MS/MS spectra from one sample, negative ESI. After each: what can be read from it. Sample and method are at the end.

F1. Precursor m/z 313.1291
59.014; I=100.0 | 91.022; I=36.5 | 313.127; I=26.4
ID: Ion formula probably C15H21O7-. A better scan would help confirm this. Estimated probability 0.87. The spectrum may be mixed. RT 841 s. CE 30.
Peaks:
- 313.127 = C15H21O7- (precursor)
- 59.014 = C2H3O2-

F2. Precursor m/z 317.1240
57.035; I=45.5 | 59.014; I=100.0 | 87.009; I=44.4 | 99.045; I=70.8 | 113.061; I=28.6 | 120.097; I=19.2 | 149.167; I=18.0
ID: Ion formula probably C14H21O8-. Estimated probability 0.57. The spectrum may be mixed. RT 841 s. CE 30.
Peaks:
- 113.061 = C6H9O2-
- 99.045 = C5H7O2-
- 87.009 = C3H3O3-
- 59.014 = C2H3O2-
- 57.035 = C3H5O-

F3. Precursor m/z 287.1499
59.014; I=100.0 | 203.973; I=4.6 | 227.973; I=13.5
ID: Ion formula probably C14H23O6-. Estimated probability 0.57. The spectrum may be mixed. RT 842 s. CE 30.
Peaks:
- 59.014 = C2H3O2-

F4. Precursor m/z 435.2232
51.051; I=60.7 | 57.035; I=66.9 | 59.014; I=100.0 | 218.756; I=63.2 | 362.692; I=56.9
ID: Ion formula probably C20H35O10-. A better scan would help confirm this. Much of the strong signal is not assigned to this ion. RT 842 s. CE 30.

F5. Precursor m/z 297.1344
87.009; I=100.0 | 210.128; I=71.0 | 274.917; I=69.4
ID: Ion formula probably C15H21O6-. A better scan would help confirm this. The spectrum may be mixed. RT 842 s. CE 30.

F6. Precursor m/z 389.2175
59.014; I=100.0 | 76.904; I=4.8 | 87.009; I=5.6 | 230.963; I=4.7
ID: Ion formula probably C19H33O8-. Estimated probability 0.90. The spectrum may be mixed. RT 842 s. CE 30.
Peaks:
- 87.009 = C3H3O3-
- 59.014 = C2H3O2-

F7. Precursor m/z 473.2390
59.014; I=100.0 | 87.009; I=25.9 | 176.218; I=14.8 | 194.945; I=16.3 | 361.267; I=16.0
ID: Ion formula probably C23H37O10-. A better scan would help confirm this. Estimated probability 0.77. The spectrum may be mixed. RT 842 s. CE 30.
Peaks:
- 87.009 = C3H3O3-
- 59.014 = C2H3O2-

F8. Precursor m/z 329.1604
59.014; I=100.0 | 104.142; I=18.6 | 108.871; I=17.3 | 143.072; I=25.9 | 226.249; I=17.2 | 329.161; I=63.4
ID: Ion formula probably C16H25O7-. Estimated probability 0.57. The spectrum may be mixed. RT 843 s. CE 30.
Peaks:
- 329.161 = C16H25O7- (precursor)
- 143.072 = C7H11O3-
- 59.014 = C2H3O2-

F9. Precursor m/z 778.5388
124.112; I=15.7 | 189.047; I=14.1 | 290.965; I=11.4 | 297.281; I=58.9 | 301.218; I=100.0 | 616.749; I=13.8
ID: Ion formula probably C44H77NO8P-. RT 843 s. CE 30.
Peaks:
- 301.218 = C20H29O2-

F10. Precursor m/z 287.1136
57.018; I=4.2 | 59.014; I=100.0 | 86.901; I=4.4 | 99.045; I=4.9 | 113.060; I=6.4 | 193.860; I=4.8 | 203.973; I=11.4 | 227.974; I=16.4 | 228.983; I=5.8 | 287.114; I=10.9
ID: Ion formula probably C13H19O7-. Estimated probability 0.56. The spectrum may be mixed. RT 843 s. CE 30.
Peaks:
- 287.114 = C13H19O7- (precursor)
- 113.060 = C6H9O2-
- 99.045 = C5H7O2-
- 59.014 = C2H3O2-

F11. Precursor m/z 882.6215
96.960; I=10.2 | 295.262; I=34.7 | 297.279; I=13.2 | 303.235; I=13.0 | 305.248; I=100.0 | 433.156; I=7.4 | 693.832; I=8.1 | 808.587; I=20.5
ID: Ion C49H89NO10P-, likely [M+CH3COO]- of C47H86NO8P; structure open. Estimated probability 0.86. RT 843 s. CE 30.
Peaks:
- 808.587 = C46H83NO8P- loss of C3H6O2
- 305.248 = C20H33O2-
- 297.279 = C19H37O2-

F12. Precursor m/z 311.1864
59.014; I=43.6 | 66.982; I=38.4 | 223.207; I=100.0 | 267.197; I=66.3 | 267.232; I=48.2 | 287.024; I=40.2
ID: Ion formula probably C17H27O5-. A better scan would help confirm this. Estimated probability 0.89. The spectrum may be mixed. RT 843 s. CE 30.
Peaks:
- 267.197 = C16H27O3- loss of CO2
- 223.207 = C15H27O- loss of C2O4
- 59.014 = C2H3O2-
Chance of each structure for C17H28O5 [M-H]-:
- 0.29 COC(C)(C)CCCC(C)CC=C(C(=O)O)C(C)=CC(=O)O
- 0.71 other

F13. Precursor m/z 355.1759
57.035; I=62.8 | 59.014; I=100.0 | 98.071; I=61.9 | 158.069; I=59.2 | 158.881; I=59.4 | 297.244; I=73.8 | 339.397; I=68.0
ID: Ion formula probably C18H27O7-. The spectrum may be mixed. RT 843 s. CE 30.

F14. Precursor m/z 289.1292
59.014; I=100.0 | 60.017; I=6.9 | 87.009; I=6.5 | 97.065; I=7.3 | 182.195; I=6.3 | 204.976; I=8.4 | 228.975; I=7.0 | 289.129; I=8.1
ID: Ion formula probably C13H21O7-. A better scan would help confirm this. Estimated probability 0.79. The spectrum may be mixed. RT 844 s. CE 30.
Peaks:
- 289.129 = C13H21O7- (precursor)
- 97.065 = C6H9O-
- 87.009 = C3H3O3-
- 59.014 = C2H3O2-

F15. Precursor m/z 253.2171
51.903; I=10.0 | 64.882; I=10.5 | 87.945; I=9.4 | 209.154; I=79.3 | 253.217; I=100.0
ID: Ion C16H29O2-, likely [M-H]- of C16H30O2; structure open. Estimated probability 0.73. The spectrum may be mixed. RT 844 s. CE 30.
Peaks:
- 253.217 = C16H29O2- (precursor)
- 209.154 = C13H21O2- loss of C3H8

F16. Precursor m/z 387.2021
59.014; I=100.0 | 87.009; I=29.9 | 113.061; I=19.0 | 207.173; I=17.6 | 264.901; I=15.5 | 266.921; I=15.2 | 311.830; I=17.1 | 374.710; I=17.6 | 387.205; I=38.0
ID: Ion formula probably C19H31O8-. Estimated probability 0.72. RT 844 s. CE 30.
Peaks:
- 387.205 = C19H31O8- (precursor)
- 113.061 = C6H9O2-
- 87.009 = C3H3O3-
- 59.014 = C2H3O2-

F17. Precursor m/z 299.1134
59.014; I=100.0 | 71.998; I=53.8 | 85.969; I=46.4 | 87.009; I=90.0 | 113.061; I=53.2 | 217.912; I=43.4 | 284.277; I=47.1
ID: Composition C14H19O7-; not identified further. A better scan would help confirm this. Estimated probability 0.94. The spectrum may be mixed. RT 844 s. CE 30.
Peaks:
- 113.061 = C6H9O2-
- 87.009 = C3H3O3-
- 59.014 = C2H3O2-

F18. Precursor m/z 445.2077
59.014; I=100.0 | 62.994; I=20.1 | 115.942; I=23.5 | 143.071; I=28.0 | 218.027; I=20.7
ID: Ion formula probably C21H33O10-. A better scan would help confirm this. Estimated probability 0.87. The spectrum may be mixed. RT 845 s. CE 30.
Peaks:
- 143.071 = C7H11O3-
- 59.014 = C2H3O2-

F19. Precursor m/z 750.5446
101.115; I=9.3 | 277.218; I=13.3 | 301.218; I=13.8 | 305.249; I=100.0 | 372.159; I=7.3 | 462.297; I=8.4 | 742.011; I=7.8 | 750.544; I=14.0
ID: Ion C43H77NO7P-, likely [M-H]- of C43H78NO7P; structure open. A better scan would help confirm this. Estimated probability 0.86. RT 845 s. CE 30.
Peaks:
- 750.544 = C43H77NO7P- (precursor)
- 305.249 = C20H33O2-
- 301.218 = C20H29O2-
- 277.218 = C18H29O2-

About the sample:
Instrument: Thermo Orbitrap ID-X Tribrid
Preparation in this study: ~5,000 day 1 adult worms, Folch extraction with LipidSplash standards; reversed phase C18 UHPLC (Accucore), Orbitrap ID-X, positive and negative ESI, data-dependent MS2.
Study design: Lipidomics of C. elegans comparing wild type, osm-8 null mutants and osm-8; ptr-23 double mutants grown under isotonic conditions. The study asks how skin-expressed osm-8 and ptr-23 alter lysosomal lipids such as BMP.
Method: negative mode lipidomics, C18
Run type: pooled QC
This injection: material: Worms; chromatography: Reversed phase; Thermo Accucore Vanquish C18+ UHPLC (100 x 2.1mm, 1.5um)
Dataset: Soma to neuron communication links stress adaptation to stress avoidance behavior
